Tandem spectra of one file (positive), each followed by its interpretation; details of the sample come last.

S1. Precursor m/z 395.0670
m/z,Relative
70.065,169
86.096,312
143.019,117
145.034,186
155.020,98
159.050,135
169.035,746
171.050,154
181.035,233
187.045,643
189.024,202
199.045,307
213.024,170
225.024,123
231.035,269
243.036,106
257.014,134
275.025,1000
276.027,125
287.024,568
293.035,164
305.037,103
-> Fragments with one fitting formula: 86.096 C5H12N+, 70.065 C4H8N+. Candidate ion formulas, none certain: C18H16N2NaO5S+ (score 0.27, explains 100%). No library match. RT 21 s.

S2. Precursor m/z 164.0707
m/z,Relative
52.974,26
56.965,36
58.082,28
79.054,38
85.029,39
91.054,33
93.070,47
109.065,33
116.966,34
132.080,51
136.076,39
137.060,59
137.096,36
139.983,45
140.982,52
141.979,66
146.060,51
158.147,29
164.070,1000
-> Ion formula probably C9H10NO2+. RT 46 s.

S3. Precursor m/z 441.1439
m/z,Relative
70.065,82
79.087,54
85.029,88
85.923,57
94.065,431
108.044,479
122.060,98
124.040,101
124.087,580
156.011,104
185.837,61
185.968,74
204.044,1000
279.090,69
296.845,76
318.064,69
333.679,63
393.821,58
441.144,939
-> [M+H]+ of C18H24N4O7S, probably Cc1cc(C)nc(NS(=O)(=O)c2ccc(NC3OC(CO)C(O)C(O)C3O)cc2)n1. Confidence 0.70. RT 52 s.
Assigned peaks: m/z 441.144 C18H25N4O7S+ precursor; m/z 318.064 C12H16NO7S+ (*S(=O)(=O)c1ccc(NC2OC(CO)C(O)C(O)C2O)cc1); m/z 279.090 C11H19O6S+; m/z 156.011 C6H6NO2S+; m/z 124.087 C6H10N3+ (*Nc1nc(C)cc(C)n1); m/z 124.040 C6H6NO2+; m/z 122.060 C7H8NO+; m/z 108.044 C6H6NO+; m/z 94.065 C6H8N+; m/z 85.029 C4H5O2+; m/z 70.065 C4H8N+
Ranked candidates for C18H24N4O7S [M+H]+: Cc1cc(C)nc(NS(=O)(=O)c2ccc(NC3OC(CO)C(O)C(O)C3O)cc2)n1, p=70%; other, p=30%

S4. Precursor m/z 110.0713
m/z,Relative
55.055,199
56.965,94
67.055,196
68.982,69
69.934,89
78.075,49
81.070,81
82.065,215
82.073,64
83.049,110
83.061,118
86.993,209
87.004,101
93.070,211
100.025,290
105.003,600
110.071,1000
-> The ion is C5H8N3+. May be an in-source fragment. RT 118 s.

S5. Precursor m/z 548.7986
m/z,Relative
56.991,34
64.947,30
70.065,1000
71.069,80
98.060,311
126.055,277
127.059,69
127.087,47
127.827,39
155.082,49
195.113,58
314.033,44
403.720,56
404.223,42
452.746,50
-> Fragments with one fitting formula: 126.055 C6H8NO2+, 98.060 C5H8NO+, 70.065 C4H8N+. No formula scored well. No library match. RT 126 s.

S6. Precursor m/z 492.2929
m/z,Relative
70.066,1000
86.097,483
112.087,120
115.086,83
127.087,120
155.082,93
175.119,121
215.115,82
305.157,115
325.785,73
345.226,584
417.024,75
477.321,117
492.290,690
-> Fragments with one fitting formula: 155.082 C7H11N2O2+, 127.087 C6H11N2O+, 115.086 C5H11N2O+, 112.087 C5H10N3+, 86.097 C5H12N+, 70.066 C4H8N+. No formula scored well. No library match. RT 131 s.

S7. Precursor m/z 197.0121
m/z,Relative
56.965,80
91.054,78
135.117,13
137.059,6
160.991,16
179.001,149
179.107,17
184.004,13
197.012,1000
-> Neutral losses: H2O to 179.001, 2 H2O to 160.991. No formula scored well. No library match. RT 176 s.

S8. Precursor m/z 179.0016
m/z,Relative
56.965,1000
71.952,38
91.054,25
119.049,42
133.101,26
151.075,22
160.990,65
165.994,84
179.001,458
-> Reads as calcium adduct ion (CaC7H7O3+). Confidence 0.52. RT 176 s.

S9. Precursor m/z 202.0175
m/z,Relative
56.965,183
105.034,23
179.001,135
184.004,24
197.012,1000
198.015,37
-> Reads as calcium adduct ion (CaC9H8NO2+). Confidence 0.55. RT 177 s.

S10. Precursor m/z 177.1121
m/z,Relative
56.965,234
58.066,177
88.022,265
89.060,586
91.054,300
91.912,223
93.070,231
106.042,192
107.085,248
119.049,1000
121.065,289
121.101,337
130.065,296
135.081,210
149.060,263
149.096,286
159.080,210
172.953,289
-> Ion formula probably C8H17O4+. RT 192 s.

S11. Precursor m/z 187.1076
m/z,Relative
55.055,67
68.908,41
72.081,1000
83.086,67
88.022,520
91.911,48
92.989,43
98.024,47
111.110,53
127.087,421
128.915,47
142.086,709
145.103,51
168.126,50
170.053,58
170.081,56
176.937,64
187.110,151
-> Ion formula probably C8H15N2O3+. Likely class: Carboxylic acids and derivatives. Confidence 0.86. RT 196 s.
Assigned peaks: m/z 187.110 C8H15N2O3+ precursor; m/z 170.081 C8H12NO3+; m/z 142.086 C7H12NO2+; m/z 127.087 C6H11N2O+; m/z 98.024 C4H4NO2+; m/z 83.086 C6H11+; m/z 72.081 C4H10N+; m/z 55.055 C4H7+

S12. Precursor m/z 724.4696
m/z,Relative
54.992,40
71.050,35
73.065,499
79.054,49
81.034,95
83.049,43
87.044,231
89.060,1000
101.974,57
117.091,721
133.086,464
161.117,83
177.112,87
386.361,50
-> Fragments with one fitting formula: 161.117 C8H17O3+, 133.086 C6H13O3+, 117.091 C6H13O2+, 89.060 C4H9O2+, 87.044 C4H7O2+, 81.034 C5H5O+, 73.065 C4H9O+. No formula scored well. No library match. RT 219 s.

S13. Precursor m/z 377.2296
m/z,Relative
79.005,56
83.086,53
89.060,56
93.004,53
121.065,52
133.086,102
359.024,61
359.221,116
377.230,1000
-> Ion C20H34NaO5+, likely [M+Na]+ of C20H34O5; structure open. RT 267 s.

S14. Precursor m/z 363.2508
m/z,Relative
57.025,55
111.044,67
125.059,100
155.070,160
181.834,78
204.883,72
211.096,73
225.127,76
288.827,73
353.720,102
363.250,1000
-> Ion formula probably C20H36NaO4+. RT 289 s.

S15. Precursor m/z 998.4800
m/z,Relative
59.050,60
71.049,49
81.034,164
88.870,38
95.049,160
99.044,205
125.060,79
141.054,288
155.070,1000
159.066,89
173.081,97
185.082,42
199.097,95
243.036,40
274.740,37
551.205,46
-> Fragments with one fitting formula: 173.081 C8H13O4+, 155.070 C8H11O3+, 125.060 C7H9O2+, 99.044 C5H7O2+, 95.049 C6H7O+, 81.034 C5H5O+, 59.050 C3H7O+. No formula scored well. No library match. RT 327 s.

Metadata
Sample origin: Homo sapiens
Mass spectrometer: Q Exactive
Preparation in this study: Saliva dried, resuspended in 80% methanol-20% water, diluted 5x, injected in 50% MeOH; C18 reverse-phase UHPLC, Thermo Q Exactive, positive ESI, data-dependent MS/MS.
This injection: material: saliva; time: 10:00 h; extract: 80% methanol
Project: SEED - Saliva Dataset
